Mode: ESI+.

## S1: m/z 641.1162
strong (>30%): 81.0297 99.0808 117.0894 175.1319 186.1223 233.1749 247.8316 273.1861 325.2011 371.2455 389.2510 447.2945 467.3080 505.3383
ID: Best ion formula, uncertain: C30H25O16+. This scan alone may not settle the call. Much of the strong signal is not assigned to this ion. It comes off at 9.8 min.

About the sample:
Source: Homo sapiens
Acquired on: maXis
Material: feces
Title: Danone fermentation study
Keywords: fecal, fermentation, fermented foods
Repository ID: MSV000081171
